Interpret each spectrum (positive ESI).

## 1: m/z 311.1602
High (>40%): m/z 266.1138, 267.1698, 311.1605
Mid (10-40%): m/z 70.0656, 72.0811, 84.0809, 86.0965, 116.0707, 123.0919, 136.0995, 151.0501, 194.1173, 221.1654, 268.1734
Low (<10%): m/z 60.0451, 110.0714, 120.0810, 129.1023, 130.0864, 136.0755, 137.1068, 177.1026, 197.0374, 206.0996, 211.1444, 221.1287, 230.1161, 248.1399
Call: Tentative composition C15H23N2O5+. A better scan would help confirm this. Observed at 82 s.
Peaks:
311.1605 = C15H23N2O5+ (precursor)
267.1698 = C14H23N2O3+ (loss of CO2)
266.1138 = C14H18O5+•
230.1161 = C14H16NO2+ (loss of CH7NO3)
221.1654 = C13H21N2O+ (loss of C2H2O4)
221.1287 = C12H17N2O2+ (loss of C3H6O3)
211.1444 = C11H19N2O2+
194.1173 = C11H16NO2+
177.1026 = C10H13N2O+
151.0501 = C7H7N2O2+
137.1068 = C8H13N2+
136.0995 = C8H12N2+•
136.0755 = C8H10NO+
130.0864 = C6H12NO2+
129.1023 = C6H13N2O+
123.0919 = C7H11N2+
120.0810 = C8H10N+
116.0707 = C5H10NO2+
86.0965 = C5H12N+
84.0809 = C5H10N+
72.0811 = C4H10N+
70.0656 = C4H8N+
60.0451 = C2H6NO+

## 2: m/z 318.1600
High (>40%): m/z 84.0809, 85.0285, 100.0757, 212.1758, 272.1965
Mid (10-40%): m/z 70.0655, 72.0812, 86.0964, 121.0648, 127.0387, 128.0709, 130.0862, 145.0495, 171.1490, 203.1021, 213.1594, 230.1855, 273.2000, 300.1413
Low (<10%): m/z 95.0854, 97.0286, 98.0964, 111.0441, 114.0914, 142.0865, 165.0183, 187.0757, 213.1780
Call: Low-mass fragments fit 98.0964 C6H12N+, 95.0854 C7H11+, 86.0964 C5H12N+, 85.0285 C4H5O2+, 84.0809 C5H10N+, 72.0812 C4H10N+, 70.0655 C4H8N+. Commonly read as 86.0964 (leucine or isoleucine immonium), 84.0809 (lysine or pipecolate immonium), 70.0655 (proline immonium), though other structures fit. Observed at 79 s.

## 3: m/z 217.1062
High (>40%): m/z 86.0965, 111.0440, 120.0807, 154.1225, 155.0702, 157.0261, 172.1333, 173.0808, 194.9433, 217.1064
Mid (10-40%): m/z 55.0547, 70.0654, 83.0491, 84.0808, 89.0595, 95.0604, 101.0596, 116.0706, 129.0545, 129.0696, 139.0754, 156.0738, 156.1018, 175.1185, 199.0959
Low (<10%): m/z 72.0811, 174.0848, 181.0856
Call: Tentative composition C9H14N4NaO+. Observed at 83 s.

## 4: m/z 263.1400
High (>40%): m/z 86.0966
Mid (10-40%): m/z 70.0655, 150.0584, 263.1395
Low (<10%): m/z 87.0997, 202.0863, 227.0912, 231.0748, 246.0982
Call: [M+H]+ of C11H22N2O3S; probably Leu-met, CSCCC(NC(=O)C(N)CC(C)C)C(=O)O or a near isomer. Observed at 81 s.
Ranked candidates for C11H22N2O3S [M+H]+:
0.18 Leu-met, CSCCC(NC(=O)C(N)CC(C)C)C(=O)O
0.10 H-Ile-Met-OH, CCC(C)C(N)C(=O)NC(CCSC)C(=O)O
0.72 something else
Peaks:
263.1395 = C11H23N2O3S+ (precursor)
150.0584 = C5H12NO2S+
86.0966 = C5H12N+
70.0655 = C4H8N+

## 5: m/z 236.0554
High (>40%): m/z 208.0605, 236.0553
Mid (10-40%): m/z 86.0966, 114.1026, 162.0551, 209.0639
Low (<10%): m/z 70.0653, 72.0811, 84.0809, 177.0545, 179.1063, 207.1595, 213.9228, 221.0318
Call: Ion C11H10NO5+, likely [M+H]+ of C11H9NO5; structure open. Observed at 85 s.
Peaks:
236.0553 = C11H10NO5+ (precursor)
208.0605 = C10H10NO4+ (loss of CO)
177.0545 = C10H9O3+ (loss of CHNO2)
162.0551 = C9H8NO2+ (loss of C2H2O3)

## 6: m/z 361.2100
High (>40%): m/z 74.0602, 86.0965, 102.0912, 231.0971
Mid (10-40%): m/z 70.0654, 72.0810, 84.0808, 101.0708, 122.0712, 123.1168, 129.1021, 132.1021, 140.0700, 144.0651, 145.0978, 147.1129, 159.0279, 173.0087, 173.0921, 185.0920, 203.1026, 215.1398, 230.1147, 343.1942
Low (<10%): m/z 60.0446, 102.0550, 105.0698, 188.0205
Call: Tentative composition C15H29N4O6+. This ion alone may not settle the call. Observed at 84 s.
Peaks:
231.0971 = C9H15N2O5+
215.1398 = C10H19N2O3+
203.1026 = C8H15N2O4+
185.0920 = C8H13N2O3+
173.0921 = C7H13N2O3+
173.0087 = C6H5O6+
159.0279 = C6H7O5+
147.1129 = C6H15N2O2+
145.0978 = C6H13N2O2+
144.0651 = C6H10NO3+
140.0700 = C7H10NO2+
132.1021 = C6H14NO2+
129.1021 = C6H13N2O+
123.1168 = C9H15+
122.0712 = C6H8N3+
105.0698 = C8H9+
102.0912 = C5H12NO+
102.0550 = C4H8NO2+
101.0708 = C4H9N2O+
86.0965 = C5H12N+
84.0808 = C5H10N+
74.0602 = C3H8NO+
72.0810 = C4H10N+
70.0654 = C4H8N+
60.0446 = C2H6NO+

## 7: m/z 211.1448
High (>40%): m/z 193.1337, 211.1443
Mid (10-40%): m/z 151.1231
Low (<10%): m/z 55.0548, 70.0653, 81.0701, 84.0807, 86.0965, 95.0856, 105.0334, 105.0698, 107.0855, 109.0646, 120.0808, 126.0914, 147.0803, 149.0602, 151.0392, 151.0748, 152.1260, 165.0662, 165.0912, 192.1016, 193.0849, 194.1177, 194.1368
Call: Tentative composition C11H19N2O2+. A better scan would help confirm this. Observed at 78 s.
Peaks:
211.1443 = C11H19N2O2+ (precursor)
194.1177 = C11H16NO2+ (loss of NH3)
193.1337 = C11H17N2O+ (loss of H2O)
165.0912 = C10H13O2+ (loss of CH6N2)
151.1231 = C9H15N2+ (loss of C2H4O2)
151.0748 = C9H11O2+ (loss of C2H8N2)
147.0803 = C10H11O+ (loss of CH8N2O)
126.0914 = C7H12NO+ (loss of C4H7NO)
120.0808 = C8H10N+ (loss of C3H9NO2)
109.0646 = C7H9O+
107.0855 = C8H11+
105.0698 = C8H9+
105.0334 = C7H5O+
95.0856 = C7H11+
86.0965 = C5H12N+
84.0807 = C5H10N+
81.0701 = C6H9+
70.0653 = C4H8N+
55.0548 = C4H7+

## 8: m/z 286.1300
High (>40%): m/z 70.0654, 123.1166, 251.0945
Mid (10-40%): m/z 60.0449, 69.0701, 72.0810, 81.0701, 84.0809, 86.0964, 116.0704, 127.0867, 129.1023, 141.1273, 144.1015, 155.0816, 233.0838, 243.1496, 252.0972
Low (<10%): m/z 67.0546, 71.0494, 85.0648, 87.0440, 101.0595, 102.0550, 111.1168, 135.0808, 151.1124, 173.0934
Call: Tentative composition C10H24NO6S+. Observed at 85 s.
Peaks:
251.0945 = C10H19O5S+ (loss of H2O + NH3)
233.0838 = C10H17O4S+ (loss of 2 H2O + NH3)
151.1124 = C10H15O+
141.1273 = C9H17O+
135.0808 = C9H11O+
123.1166 = C9H15+
111.1168 = C8H15+
101.0595 = C5H9O2+
87.0440 = C4H7O2+
85.0648 = C5H9O+
81.0701 = C6H9+
71.0494 = C4H7O+
69.0701 = C5H9+
67.0546 = C5H7+

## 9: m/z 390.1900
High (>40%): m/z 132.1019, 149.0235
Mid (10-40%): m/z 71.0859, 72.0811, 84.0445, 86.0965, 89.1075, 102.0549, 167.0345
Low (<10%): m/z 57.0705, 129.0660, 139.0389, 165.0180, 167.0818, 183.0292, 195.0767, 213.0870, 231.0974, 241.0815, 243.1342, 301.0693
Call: [M+H]+ of C16H27N3O8; a weak lead is Glu-Glu-Ile, CCC(C)C(NC(=O)C(CCC(=O)O)NC(=O)C(N)CCC(=O)O)C(=O)O or something close to it. Class: Polypeptides. Observed at 78 s.
Ranked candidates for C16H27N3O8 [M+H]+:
0.30 Glu-Glu-Leu, CC(C)CC(NC(=O)C(CCC(=O)O)NC(=O)C(N)CCC(=O)O)C(=O)O
0.13 Glu-Glu-Ile, CCC(C)C(NC(=O)C(CCC(=O)O)NC(=O)C(N)CCC(=O)O)C(=O)O
0.57 something else
Peaks:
243.1342 = C11H19N2O4+
241.0815 = C10H13N2O5+
231.0974 = C9H15N2O5+
213.0870 = C9H13N2O4+
195.0767 = C9H11N2O3+
183.0292 = C8H7O5+
167.0818 = C8H11N2O2+
167.0345 = C8H7O4+
165.0180 = C8H5O4+
149.0235 = C8H5O3+
139.0389 = C7H7O3+
132.1019 = C6H14NO2+
129.0660 = C5H9N2O2+
102.0549 = C4H8NO2+
89.1075 = C4H13N2+
86.0965 = C5H12N+
84.0445 = C4H6NO+
72.0811 = C4H10N+
71.0859 = C5H11+
57.0705 = C4H9+

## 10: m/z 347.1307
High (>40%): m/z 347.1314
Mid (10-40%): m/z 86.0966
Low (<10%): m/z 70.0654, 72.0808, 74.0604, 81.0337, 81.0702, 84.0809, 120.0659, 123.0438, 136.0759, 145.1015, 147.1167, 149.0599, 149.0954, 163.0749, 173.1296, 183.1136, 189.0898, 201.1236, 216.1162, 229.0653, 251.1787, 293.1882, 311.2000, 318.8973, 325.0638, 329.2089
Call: Low-mass fragments fit 145.1015 C11H13+, 120.0659 C4H10NO3+, 86.0966 C5H12N+, 84.0809 C5H10N+, 81.0702 C6H9+, 74.0604 C3H8NO+, 72.0808 C4H10N+, 70.0654 C4H8N+. Commonly read as 86.0966 (leucine or isoleucine immonium), 84.0809 (lysine or pipecolate immonium), though other structures fit. Observed at 81 s.

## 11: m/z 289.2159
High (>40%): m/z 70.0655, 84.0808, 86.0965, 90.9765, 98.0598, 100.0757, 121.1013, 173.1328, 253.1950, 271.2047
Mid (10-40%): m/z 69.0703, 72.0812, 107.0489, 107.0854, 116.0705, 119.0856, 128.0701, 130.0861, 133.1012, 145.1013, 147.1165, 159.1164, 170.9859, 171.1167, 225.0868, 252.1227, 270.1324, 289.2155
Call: Precursor loses H2O to 271.2047, 2 H2O to 253.1950. Low-mass fragments fit 173.1328 C13H17+, 171.1167 C13H15+, 159.1164 C12H15+, 147.1165 C11H15+, 145.1013 C11H13+, 133.1012 C10H13+, 119.0856 C9H11+, 107.0854 C8H11+, 86.0965 C5H12N+, 84.0808 C5H10N+, 72.0812 C4H10N+, 70.0655 C4H8N+, 69.0703 C5H9+. Commonly read as 86.0965 (leucine or isoleucine immonium), 84.0808 (lysine or pipecolate immonium), 70.0655 (proline immonium), though other structures fit. Observed at 83 s.

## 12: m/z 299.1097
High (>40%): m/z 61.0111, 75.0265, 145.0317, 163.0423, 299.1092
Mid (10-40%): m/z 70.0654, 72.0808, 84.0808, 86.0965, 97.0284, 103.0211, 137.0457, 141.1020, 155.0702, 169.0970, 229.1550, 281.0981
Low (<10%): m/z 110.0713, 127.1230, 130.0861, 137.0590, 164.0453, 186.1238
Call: Precursor loses H2O to 281.0981. Low-mass fragments fit 86.0965 C5H12N+, 84.0808 C5H10N+, 72.0808 C4H10N+, 70.0654 C4H8N+. Commonly read as 86.0965 (leucine or isoleucine immonium), 84.0808 (lysine or pipecolate immonium), 70.0654 (proline immonium), though other structures fit. Observed at 85 s.

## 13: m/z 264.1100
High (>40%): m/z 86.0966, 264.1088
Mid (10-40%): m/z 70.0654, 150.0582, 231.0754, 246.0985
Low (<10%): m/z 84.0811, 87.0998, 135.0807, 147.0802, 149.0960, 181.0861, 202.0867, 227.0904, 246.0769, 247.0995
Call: Tentative composition C11H14N5O3+. A better scan would help confirm this. Observed at 80 s.

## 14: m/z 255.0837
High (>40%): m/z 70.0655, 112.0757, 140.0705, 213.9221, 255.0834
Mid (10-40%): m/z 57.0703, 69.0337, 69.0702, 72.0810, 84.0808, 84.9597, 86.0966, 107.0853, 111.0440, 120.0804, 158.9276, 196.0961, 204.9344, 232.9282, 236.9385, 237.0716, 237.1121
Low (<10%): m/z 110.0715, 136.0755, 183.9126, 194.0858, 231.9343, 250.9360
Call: Low-mass fragments fit 120.0804 C8H10N+, 84.0808 C5H10N+, 72.0810 C4H10N+, 70.0655 C4H8N+, 69.0702 C5H9+, 57.0703 C4H9+. Commonly read as 84.0808 (lysine or pipecolate immonium), 70.0655 (proline immonium), though other structures fit. Observed at 82 s.

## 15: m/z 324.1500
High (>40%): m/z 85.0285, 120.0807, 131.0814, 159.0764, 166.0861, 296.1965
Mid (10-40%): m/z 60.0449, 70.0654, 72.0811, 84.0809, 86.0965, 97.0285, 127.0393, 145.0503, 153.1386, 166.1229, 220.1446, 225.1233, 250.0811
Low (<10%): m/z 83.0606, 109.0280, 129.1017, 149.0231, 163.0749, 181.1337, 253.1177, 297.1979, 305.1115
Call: Low-mass fragments fit 153.1386 C9H17N2+, 120.0807 C8H10N+, 86.0965 C5H12N+, 85.0285 C4H5O2+, 84.0809 C5H10N+, 83.0606 C4H7N2+, 72.0811 C4H10N+, 70.0654 C4H8N+, 60.0449 C2H6NO+. Commonly read as 120.0807 (phenylalanine immonium), 86.0965 (leucine or isoleucine immonium), 84.0809 (lysine or pipecolate immonium), though other structures fit. Observed at 85 s.

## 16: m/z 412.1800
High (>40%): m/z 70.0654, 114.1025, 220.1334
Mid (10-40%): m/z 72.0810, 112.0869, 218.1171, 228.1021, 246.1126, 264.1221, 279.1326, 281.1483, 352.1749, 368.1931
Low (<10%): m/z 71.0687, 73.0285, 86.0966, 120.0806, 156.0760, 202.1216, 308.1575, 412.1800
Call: Low-mass fragments fit 120.0806 C8H10N+, 72.0810 C4H10N+, 70.0654 C4H8N+. Commonly read as 70.0654 (proline immonium), though other structures fit. Observed at 86 s.

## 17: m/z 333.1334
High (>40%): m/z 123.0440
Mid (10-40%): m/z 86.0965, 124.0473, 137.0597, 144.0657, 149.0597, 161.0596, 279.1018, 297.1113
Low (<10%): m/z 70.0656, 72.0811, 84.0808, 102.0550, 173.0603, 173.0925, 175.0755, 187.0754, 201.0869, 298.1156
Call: Formula candidates: C10H27N2O6P2+ 0.19. Precursor loses 2 H2O to 297.1113, 3 H2O to 279.1018. Low-mass fragments fit 144.0657 C6H10NO3+, 86.0965 C5H12N+, 84.0808 C5H10N+, 72.0811 C4H10N+, 70.0656 C4H8N+. Commonly read as 86.0965 (leucine or isoleucine immonium), though other structures fit. Observed at 81 s.

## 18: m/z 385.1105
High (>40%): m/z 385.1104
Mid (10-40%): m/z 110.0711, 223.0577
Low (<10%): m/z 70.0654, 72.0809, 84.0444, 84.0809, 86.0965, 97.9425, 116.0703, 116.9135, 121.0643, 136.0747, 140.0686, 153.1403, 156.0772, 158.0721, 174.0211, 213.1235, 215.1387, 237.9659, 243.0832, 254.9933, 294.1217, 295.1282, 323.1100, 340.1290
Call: Precursor loses C6H10O5 to 223.0577. Low-mass fragments fit 116.0703 C5H10NO2+, 86.0965 C5H12N+, 84.0809 C5H10N+, 84.0444 C4H6NO+, 72.0809 C4H10N+, 70.0654 C4H8N+. Commonly read as 84.0809 (lysine or pipecolate immonium), 70.0654 (proline immonium), though other structures fit. Observed at 83 s.

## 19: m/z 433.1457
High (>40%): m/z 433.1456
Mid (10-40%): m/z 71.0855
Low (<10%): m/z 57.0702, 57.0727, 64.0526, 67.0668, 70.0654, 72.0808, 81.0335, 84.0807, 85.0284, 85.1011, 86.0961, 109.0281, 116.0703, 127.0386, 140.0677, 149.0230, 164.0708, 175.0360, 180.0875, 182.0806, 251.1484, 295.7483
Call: Formula candidates: C17H25N2O11+ 0.34. Low-mass fragments fit 116.0703 C5H10NO2+, 86.0961 C5H12N+, 85.1011 C6H13+, 85.0284 C4H5O2+, 84.0807 C5H10N+, 72.0808 C4H10N+, 71.0855 C5H11+, 70.0654 C4H8N+, 57.0702 C4H9+. Commonly read as 86.0961 (leucine or isoleucine immonium), 84.0807 (lysine or pipecolate immonium), 70.0654 (proline immonium), though other structures fit. Observed at 79 s.

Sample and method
Sample origin: Rattus norvegicus
Mass spectrometer: Q Exactive
Study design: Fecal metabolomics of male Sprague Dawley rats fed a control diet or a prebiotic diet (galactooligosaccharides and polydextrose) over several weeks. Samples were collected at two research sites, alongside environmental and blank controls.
Material: feces
Data set: ONR RatStudy
